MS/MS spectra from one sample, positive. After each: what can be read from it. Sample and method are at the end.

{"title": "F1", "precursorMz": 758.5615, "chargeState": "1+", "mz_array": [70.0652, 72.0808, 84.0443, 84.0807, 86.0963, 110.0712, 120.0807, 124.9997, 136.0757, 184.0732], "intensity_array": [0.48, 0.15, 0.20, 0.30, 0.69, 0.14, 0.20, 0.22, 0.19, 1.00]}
Fragments with one fitting formula: 136.0757 C8H10NO+, 120.0807 C8H10N+, 110.0712 C5H8N3+, 86.0963 C5H12N+, 84.0807 C5H10N+, 84.0443 C4H6NO+, 72.0808 C4H10N+, 70.0652 C4H8N+. Commonly read as 136.0757 (tyrosine immonium), 120.0807 (phenylalanine immonium), 84.0807 (lysine or pipecolate immonium), though other structures fit. tR 354 s.

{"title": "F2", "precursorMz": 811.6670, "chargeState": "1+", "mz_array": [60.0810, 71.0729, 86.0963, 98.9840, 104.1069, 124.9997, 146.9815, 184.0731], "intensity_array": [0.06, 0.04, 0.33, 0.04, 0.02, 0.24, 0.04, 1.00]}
Likely the lipid SM 42:3;O2 (C47H91N2O6P, [M+H]+). tR 334 s.
Assigned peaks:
184.0731: C5H15NO4P+
124.9997: C2H6O4P+
98.9840: H4O4P+
86.0963: C5H12N+
60.0810: C3H10N+

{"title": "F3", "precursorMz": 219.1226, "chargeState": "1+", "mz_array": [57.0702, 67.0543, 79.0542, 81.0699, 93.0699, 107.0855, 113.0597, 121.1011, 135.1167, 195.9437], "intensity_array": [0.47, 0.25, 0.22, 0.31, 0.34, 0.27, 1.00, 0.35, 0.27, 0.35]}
C10H19O5+; most likely C10H18O5 as [M+H]+. No structure assigned. tR 425 s.
Assigned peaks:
121.1011: C9H13+ (loss of CH6O5)
113.0597: C6H9O2+
107.0855: C8H11+
93.0699: C7H9+
81.0699: C6H9+
79.0542: C6H7+
67.0543: C5H7+
57.0702: C4H9+

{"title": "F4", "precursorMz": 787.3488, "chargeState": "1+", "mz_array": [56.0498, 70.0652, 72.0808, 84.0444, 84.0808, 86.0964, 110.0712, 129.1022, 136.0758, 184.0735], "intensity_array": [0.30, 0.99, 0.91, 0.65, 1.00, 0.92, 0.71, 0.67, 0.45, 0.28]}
Fragments with one fitting formula: 136.0758 C8H10NO+, 129.1022 C6H13N2O+, 110.0712 C5H8N3+, 86.0964 C5H12N+, 84.0808 C5H10N+, 84.0444 C4H6NO+, 72.0808 C4H10N+, 70.0652 C4H8N+, 56.0498 C3H6N+. Commonly read as 136.0758 (tyrosine immonium), 110.0712 (histidine immonium), 84.0808 (lysine or pipecolate immonium), though other structures fit. tR 365 s.

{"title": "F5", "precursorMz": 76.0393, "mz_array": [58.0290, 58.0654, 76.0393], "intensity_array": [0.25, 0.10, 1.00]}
C2H6NO2+; most likely C2H5NO2 as [M+H]+. No structure assigned. tR 366 s.
Ranked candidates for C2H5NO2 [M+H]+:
Glycine, NCC(=O)O, p=45%
none of these, p=55%
Assigned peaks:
76.0393: C2H6NO2+ precursor
58.0290: C2H4NO+ (loss of H2O)

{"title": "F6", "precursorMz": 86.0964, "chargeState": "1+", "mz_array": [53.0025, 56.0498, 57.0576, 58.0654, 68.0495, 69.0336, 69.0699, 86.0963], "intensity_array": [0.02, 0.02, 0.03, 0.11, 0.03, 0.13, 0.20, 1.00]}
C5H12N+; most likely C5H11N as [M+H]+. No structure assigned. tR 368 s.
Ranked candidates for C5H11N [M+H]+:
pentan-2-imine, CCCC(C)=N, p=7%
Piperidine, C1CCNCC1, p=7%
none of these, p=86%
Assigned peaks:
86.0963: C5H12N+ precursor
69.0699: C5H9+ (loss of NH3)
58.0654: C3H8N+ (loss of C2H4)
56.0498: C3H6N+ (loss of C2H6)

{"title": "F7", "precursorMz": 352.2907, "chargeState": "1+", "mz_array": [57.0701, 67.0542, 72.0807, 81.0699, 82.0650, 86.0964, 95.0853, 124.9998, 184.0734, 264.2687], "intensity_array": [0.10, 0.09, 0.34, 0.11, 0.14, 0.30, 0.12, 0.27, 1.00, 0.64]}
Fragments with one fitting formula: 95.0853 C7H11+, 86.0964 C5H12N+, 82.0650 C5H8N+, 81.0699 C6H9+, 72.0807 C4H10N+, 67.0542 C5H7+, 57.0701 C4H9+. tR 349 s.

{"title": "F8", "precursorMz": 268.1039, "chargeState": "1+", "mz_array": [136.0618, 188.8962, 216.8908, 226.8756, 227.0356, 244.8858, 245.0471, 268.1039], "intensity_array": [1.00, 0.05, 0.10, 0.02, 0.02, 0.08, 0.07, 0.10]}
Likely Adenosine, Nc1ncnc2c1ncn2C1OC(CO)C(O)C1O or a close isomer (C10H13N5O4, [M+H]+). Likely class: Purine nucleosides. tR 448 s.
Ranked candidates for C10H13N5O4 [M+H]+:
Adenosine, Nc1ncnc2c1ncn2C1OC(CO)C(O)C1O, p=19%
none of these, p=81%
Assigned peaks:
268.1039: C10H14N5O4+ precursor
136.0618: C5H6N5+

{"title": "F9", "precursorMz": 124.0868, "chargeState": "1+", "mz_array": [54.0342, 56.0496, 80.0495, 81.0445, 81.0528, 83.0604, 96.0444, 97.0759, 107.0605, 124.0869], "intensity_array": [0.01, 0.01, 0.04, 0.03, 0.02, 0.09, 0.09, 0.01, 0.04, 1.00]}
The ion is C6H10N3+. tR 339 s.
Assigned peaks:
124.0869: C6H10N3+ precursor
107.0605: C6H7N2+ (loss of NH3)
97.0759: C5H9N2+ (loss of HCN)
83.0604: C4H7N2+ (loss of C2H3N)
81.0445: C4H5N2+ (loss of C2H5N)
80.0495: C5H6N+ (loss of CH4N2)
56.0496: C3H6N+ (loss of C3H4N2)
54.0342: C3H4N+ (loss of C3H6N2)

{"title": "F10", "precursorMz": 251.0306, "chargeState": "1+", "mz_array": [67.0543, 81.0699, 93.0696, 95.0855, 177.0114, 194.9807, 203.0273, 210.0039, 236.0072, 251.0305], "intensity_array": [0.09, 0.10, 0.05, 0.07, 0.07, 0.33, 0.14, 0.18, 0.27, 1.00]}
Formula candidates: C11H11N2OS2+ (score 0.89, explains 86%). Top candidate: [M+H]+ of C11H10N2OS2. If C11H11N2OS2+: assigned ions: 210.0039 C9H8NOS2+, 203.0273 C10H7N2OS+, 177.0114 C8H5N2OS+, 93.0696 C7H9+, 67.0543 C5H7+. Precursor loses CH4S to 203.0273. tR 356 s.

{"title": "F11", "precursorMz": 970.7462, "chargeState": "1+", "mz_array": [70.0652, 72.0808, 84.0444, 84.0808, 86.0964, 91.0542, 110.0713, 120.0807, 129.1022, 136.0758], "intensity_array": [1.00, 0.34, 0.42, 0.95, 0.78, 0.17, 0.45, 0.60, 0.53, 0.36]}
Fragments with one fitting formula: 136.0758 C8H10NO+, 129.1022 C6H13N2O+, 120.0807 C8H10N+, 110.0713 C5H8N3+, 91.0542 C7H7+, 86.0964 C5H12N+, 84.0808 C5H10N+, 84.0444 C4H6NO+, 72.0808 C4H10N+, 70.0652 C4H8N+. Commonly read as 136.0758 (tyrosine immonium), 120.0807 (phenylalanine immonium), 110.0713 (histidine immonium), though other structures fit. tR 351 s.

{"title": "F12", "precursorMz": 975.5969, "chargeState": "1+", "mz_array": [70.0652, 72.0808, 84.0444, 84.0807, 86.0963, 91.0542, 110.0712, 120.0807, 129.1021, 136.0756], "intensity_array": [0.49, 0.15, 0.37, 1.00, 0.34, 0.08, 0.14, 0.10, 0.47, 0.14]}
Fragments with one fitting formula: 136.0756 C8H10NO+, 129.1021 C6H13N2O+, 120.0807 C8H10N+, 110.0712 C5H8N3+, 91.0542 C7H7+, 86.0963 C5H12N+, 84.0807 C5H10N+, 84.0444 C4H6NO+, 72.0808 C4H10N+, 70.0652 C4H8N+. Commonly read as 86.0963 (leucine or isoleucine immonium), 84.0807 (lysine or pipecolate immonium), 84.0444 (glutamate or glutamine fragment), though other structures fit. tR 360 s.

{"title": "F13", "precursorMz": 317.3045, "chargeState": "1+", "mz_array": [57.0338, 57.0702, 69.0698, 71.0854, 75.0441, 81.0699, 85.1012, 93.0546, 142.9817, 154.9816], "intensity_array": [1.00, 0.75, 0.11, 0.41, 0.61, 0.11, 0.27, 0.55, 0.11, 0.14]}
Likely the lipid MG O-16:0 (C19H40O3, [M+H]+). tR 426 s.
Assigned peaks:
93.0546: C3H9O3+
85.1012: C6H13+
81.0699: C6H9+
75.0441: C3H7O2+
71.0854: C5H11+
69.0698: C5H9+
57.0702: C4H9+
57.0338: C3H5O+

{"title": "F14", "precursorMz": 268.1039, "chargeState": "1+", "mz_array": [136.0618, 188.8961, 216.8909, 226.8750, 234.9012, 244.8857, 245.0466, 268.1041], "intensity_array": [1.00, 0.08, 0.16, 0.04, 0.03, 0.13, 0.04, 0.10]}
Likely Adenosine, Nc1ncnc2c1ncn2C1OC(CO)C(O)C1O or a close isomer (C10H13N5O4, [M+H]+). Likely class: Purine nucleosides. tR 378 s.
Ranked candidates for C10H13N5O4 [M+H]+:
Adenosine, Nc1ncnc2c1ncn2C1OC(CO)C(O)C1O, p=19%
none of these, p=81%
Assigned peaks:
268.1041: C10H14N5O4+ precursor
136.0618: C5H6N5+

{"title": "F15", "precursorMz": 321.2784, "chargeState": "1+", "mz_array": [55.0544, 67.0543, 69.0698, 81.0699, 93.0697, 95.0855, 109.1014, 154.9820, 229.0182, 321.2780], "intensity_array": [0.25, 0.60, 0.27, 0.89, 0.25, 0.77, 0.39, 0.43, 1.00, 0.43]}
The ion is C21H37O2+. tR 436 s.
Assigned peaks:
321.2780: C21H37O2+ precursor
109.1014: C8H13+
95.0855: C7H11+
93.0697: C7H9+
81.0699: C6H9+
69.0698: C5H9+
67.0543: C5H7+
55.0544: C4H7+

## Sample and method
Source: Mus musculus
Acquired on: Q Exactive
Study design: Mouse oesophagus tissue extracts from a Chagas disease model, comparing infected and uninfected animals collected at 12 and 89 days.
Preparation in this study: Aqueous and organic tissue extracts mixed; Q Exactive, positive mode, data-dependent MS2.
Run details: extract: aqueous and organic extracts mixed; material: oesophagus tissue; method: Q Exactive, positive mode, ddMS2
Study: Mice GIMap Oesophagus Positive
